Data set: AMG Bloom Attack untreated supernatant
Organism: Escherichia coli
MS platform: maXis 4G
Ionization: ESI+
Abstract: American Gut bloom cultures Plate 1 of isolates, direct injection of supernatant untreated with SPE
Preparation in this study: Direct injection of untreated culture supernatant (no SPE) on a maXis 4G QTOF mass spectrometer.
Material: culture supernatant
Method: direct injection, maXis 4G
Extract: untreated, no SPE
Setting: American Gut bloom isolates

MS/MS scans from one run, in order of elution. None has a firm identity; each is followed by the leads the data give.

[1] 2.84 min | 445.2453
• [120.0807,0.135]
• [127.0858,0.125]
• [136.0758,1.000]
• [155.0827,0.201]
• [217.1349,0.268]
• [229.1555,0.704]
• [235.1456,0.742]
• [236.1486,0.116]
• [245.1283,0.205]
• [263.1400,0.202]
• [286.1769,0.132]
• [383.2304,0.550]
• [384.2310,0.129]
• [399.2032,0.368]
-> Losses from the precursor: C2H6O to 399.2032. By mass alone: 136.0758 C8H10NO+, 120.0807 C8H10N+. Commonly read as 136.0758 (tyrosine immonium), though other structures fit.

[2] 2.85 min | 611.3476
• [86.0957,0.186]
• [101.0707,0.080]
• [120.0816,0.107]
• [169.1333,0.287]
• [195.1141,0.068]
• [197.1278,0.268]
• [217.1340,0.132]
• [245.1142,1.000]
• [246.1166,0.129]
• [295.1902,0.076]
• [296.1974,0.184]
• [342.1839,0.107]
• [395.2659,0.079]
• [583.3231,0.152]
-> By mass alone: 169.1333 C9H17N2O+, 101.0707 C4H9N2O+.

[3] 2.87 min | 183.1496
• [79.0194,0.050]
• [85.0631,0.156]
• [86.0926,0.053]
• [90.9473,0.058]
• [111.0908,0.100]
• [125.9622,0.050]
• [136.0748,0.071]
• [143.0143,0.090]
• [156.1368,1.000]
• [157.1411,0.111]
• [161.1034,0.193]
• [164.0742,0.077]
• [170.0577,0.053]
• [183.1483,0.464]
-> The ion is C10H19N2O+. This scan alone may not settle the call.

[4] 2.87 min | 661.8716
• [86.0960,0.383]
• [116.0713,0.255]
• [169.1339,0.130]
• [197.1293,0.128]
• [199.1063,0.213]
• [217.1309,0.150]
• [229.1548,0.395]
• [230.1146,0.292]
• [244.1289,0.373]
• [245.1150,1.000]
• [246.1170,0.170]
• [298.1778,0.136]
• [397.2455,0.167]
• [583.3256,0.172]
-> By mass alone: 169.1339 C9H17N2O+, 86.0960 C5H12N+. Commonly read as 86.0960 (leucine or isoleucine immonium), though other structures fit.

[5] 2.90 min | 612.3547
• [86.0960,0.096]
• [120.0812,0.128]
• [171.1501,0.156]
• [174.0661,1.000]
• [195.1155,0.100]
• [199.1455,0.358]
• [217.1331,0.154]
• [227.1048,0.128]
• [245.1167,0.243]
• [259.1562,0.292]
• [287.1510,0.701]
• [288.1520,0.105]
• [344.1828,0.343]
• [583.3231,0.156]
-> By mass alone: 120.0812 C8H10N+, 86.0960 C5H12N+.

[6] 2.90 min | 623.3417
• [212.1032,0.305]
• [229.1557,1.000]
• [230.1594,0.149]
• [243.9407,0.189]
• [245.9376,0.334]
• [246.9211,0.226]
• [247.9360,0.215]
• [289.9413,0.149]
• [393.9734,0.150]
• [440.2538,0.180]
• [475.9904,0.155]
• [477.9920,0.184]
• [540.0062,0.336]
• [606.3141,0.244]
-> Likely formula C29H46N6O9 ([M+H]+, ion C29H47N6O9+).

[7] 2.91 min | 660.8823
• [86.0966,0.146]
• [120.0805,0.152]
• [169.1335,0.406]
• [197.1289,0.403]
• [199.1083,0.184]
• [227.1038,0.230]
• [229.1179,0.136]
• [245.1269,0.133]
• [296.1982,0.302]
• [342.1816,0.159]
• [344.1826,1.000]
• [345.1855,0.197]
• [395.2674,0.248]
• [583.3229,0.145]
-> By mass alone: 169.1335 C9H17N2O+, 120.0805 C8H10N+, 86.0966 C5H12N+. Commonly read as 120.0805 (phenylalanine immonium), though other structures fit.

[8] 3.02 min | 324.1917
• [86.0975,0.039] C5H12N+
• [122.0838,0.054] C7H10N2+•
• [137.0687,0.102]
• [150.0759,0.083] C5H12NO4+
• [151.1250,0.205]
• [152.0926,0.041] C5H14NO4+
• [167.1140,0.050]
• [178.0724,0.095]
• [179.1190,0.402] C10H15N2O+
• [192.0865,0.035]
• [207.1129,0.261] C11H15N2O2+
• [293.1131,0.054]
• [296.1638,0.038]
• [324.1920,1.000] precursor
-> Likely formula C16H25N3O4 ([M+H]+, ion C16H26N3O4+). This scan alone may not settle the call. (p = 0.83)

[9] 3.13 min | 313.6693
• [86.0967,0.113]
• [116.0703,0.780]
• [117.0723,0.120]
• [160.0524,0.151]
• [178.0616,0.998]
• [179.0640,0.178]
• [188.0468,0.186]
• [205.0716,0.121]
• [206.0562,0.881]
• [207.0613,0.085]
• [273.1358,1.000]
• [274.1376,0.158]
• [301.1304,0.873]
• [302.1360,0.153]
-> By mass alone: 86.0967 C5H12N+.

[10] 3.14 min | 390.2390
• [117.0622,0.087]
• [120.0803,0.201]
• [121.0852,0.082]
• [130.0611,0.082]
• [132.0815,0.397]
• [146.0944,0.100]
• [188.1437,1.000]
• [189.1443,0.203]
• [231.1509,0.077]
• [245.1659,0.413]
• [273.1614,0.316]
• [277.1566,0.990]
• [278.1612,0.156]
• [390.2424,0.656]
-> Candidate ion formulas, none certain: C17H38NNaO5P+ 0.14; C21H32N3O4+ 0.13. By mass alone: 132.0815 C9H10N+, 120.0803 C8H10N+. Commonly read as 120.0803 (phenylalanine immonium), though other structures fit.

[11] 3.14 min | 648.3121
• [116.0691,0.055]
• [244.1193,0.045] C12H14N5O+
• [251.1374,0.080] C11H20N2NaO3+
• [273.1347,0.084] C14H17N4O2+
• [295.1185,0.150]
• [344.1830,0.060]
• [438.1681,0.103] C26H25NNaO4+
• [505.2504,0.113] C22H36N5NaO7+•
• [506.2639,0.050]
• [551.2558,0.174]
• [552.7611,0.046]
• [590.3074,0.045]
• [646.2544,0.047]
• [648.3135,1.000] precursor
-> Likely formula C31H43N7O7 ([M+Na]+, ion C31H43N7NaO7+). This ion alone may not settle the call. (p = 0.90)

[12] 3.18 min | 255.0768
• [127.0491,0.038]
• [146.0687,0.040]
• [154.0658,0.169] C11H8N+
• [155.0601,0.038] C10H7N2+
• [180.0646,0.070]
• [181.0752,0.732] C12H9N2+ (C2H2O3 lost)
• [182.0816,0.060]
• [209.0701,0.152] C13H9N2O+ (CH2O2 lost)
• [210.0923,0.040]
• [227.0831,0.705]
• [228.0846,0.110]
• [232.0561,0.042]
• [237.0647,0.082]
• [255.0780,1.000] precursor
-> Likely formula C14H10N2O3 ([M+H]+, ion C14H11N2O3+). This scan alone may not settle the call. (p = 0.92).
Ranked candidates for C14H10N2O3 [M+H]+: O=C(O)c1cc2c([nH]c3ccccc32)c(C=CO)n1 (in silico) 6% | 9H-Pyrido(3,4-b)indole-3-carboxylic acid, 1-acetyl-, CC(=O)c1nc(C(=O)O)cc2c1[nH]c1ccccc12 5% | 5-methyl-4-oxo-1H-1,10-phenanthroline-2-carboxylic acid, Cc1cc2cccnc2c2[nH]c(C(=O)O)cc(=O)c12 3% | not listed 86%

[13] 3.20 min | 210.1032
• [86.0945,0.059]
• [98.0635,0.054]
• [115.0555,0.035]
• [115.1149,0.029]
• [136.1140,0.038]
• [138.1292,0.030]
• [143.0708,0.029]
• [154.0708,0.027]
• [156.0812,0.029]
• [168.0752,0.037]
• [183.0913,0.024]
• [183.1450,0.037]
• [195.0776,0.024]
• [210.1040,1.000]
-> Losses from the precursor: HCN to 183.0913. By mass alone: 156.0812 C11H10N+.

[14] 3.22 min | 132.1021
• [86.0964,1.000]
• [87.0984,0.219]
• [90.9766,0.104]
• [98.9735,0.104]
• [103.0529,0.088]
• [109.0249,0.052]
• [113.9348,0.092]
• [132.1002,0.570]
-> Candidate ion formulas, none certain: C6H14NO2+ 0.26. Losses from the precursor: CH2O2 to 86.0964. By mass alone: 86.0964 C5H12N+. Commonly read as 86.0964 (leucine or isoleucine immonium), though other structures fit.

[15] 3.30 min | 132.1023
• [86.0785,0.182]
• [86.0959,1.000] C5H12N+ (CH2O2 lost)
• [132.0991,0.314]
-> Likely formula C6H13NO2 ([M+H]+, ion C6H14NO2+). This scan alone may not settle the call. (p = 0.91).
Ranked candidates for C6H13NO2 [M+H]+: Isoleucine, CCC(C)C(N)C(=O)O 14% | Leucine, CC(C)CC(N)C(=O)O 4% | not listed 82%
